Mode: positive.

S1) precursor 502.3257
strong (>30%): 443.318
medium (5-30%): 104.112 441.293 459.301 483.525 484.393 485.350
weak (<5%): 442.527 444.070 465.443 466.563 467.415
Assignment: Probably LPC O-16:1, C24H50NO6P, as [M+Na]+. A better scan would help confirm this. Retention 494 s.

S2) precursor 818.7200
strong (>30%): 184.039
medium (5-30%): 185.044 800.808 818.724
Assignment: Best ion formula, uncertain: C47H98N2O6P+. What was isolated is the M+1 isotope of that ion. Retention 1475 s.

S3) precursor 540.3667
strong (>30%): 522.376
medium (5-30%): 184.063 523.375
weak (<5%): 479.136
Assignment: Composition C26H55NO8P+; not identified further. A better scan would help confirm this. Much of the strong signal is not assigned to this ion. Retention 485 s.

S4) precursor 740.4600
strong (>30%): 133.086 [C6H13O3+]
medium (5-30%): 114.066 131.071 [C6H11O3+] 175.097 [C8H15O4+] 177.112 [C8H17O4+]
weak (<5%): 117.091 221.138 [C10H21O5+]
Assignment: [M+NH4]+ of C32H66O17; probably HO-PEG16-OH, OCCOCCOCCOCCOCCOCCOCCOCCOCCOCCOCCOCCOCCOCCOCCOCCO or a near isomer. Class: Organooxygen compounds. Retention 149 s.
Candidates for C32H66O17 [M+NH4]+, with the chance of each: HO-PEG16-OH, OCCOCCOCCOCCOCCOCCOCCOCCOCCOCCOCCOCCOCCOCCOCCOCCO: 48% | CCOC(O)COCCOCCOCCOCCOCCOCCOCCOCCOCCOCCOCCOCCOCCOCCO: 3% | not listed: 49%

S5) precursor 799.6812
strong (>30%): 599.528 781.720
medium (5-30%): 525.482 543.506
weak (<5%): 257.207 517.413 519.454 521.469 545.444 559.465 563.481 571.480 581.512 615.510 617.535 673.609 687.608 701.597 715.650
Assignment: Best ion formula, uncertain: C51H91O6+. Retention 1577 s.

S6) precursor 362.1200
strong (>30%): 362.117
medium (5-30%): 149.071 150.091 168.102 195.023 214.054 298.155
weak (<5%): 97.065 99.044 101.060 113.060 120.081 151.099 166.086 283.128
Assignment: By mass alone: 150.091 C9H12NO+, 99.044 C5H7O2+. No confident formula. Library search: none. Retention 183 s.

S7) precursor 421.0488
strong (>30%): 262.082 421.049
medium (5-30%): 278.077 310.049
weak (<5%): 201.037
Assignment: Formula candidates: C13H17N4O8S2+ (95% of fragment height). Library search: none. Retention 185 s.

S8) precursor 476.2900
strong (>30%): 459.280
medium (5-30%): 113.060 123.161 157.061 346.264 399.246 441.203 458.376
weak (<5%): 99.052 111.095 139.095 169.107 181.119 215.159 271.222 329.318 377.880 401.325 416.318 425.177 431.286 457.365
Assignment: By mass alone: 157.061 C6H9N2O3+, 113.060 C6H9O2+. No confident formula. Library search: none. Retention 114 s.

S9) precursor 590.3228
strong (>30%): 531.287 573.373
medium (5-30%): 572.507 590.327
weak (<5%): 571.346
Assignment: Tentatively the lipid LPC 22:6 (C30H50NO7P, [M+Na]+). A better scan would help confirm this. Retention 399 s.

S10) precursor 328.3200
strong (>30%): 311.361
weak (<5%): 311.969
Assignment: Best ion formula, uncertain: C20H42NO2+. Much of the strong signal is not assigned to this ion. Retention 656 s.

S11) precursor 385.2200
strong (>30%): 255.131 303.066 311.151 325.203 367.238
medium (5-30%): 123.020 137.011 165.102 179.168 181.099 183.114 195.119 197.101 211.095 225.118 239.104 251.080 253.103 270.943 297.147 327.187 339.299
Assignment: No confident formula. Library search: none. Retention 171 s.

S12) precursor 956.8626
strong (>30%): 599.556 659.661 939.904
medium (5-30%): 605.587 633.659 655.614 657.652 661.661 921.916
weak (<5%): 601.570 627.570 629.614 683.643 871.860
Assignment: Best ion formula, uncertain: C61H114NO6+. Retention 1737 s.

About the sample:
Sample origin: Homo sapiens
Acquired on: LTQ Velos ETD
Material: blood plasma
Method: LC-MS/MS lipidomics, positive mode
Clinical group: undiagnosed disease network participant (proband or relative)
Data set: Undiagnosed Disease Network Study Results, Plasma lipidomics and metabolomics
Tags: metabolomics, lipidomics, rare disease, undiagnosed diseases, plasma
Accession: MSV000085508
